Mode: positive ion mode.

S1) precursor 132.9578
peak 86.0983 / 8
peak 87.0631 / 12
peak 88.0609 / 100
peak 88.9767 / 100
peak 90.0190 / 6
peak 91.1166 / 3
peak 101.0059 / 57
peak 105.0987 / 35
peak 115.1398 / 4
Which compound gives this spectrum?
Reads as inorganic or metal-containing ion. This scan alone may not settle the call. Eluted at 9.8 min.

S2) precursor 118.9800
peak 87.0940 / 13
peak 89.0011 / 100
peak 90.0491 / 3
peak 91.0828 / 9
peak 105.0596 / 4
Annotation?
Reads as inorganic or metal-containing ion. This scan alone may not settle the call. Eluted at 9.8 min.

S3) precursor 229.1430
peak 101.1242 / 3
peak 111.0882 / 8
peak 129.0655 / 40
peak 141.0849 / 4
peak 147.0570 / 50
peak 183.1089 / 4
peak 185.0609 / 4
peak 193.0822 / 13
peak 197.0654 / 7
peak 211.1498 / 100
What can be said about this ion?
Ion formula C12H21O4+; adduct and structure open. This scan alone may not settle the call. Some main peaks are unassigned, so the spectrum may be mixed. Eluted at 9.8 min.

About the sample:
Organism or sample type: Homo sapiens
MS platform: LTQ Orbitrap Velos (Thermo Scientific)
Run details: material: maternal plasma
Dataset: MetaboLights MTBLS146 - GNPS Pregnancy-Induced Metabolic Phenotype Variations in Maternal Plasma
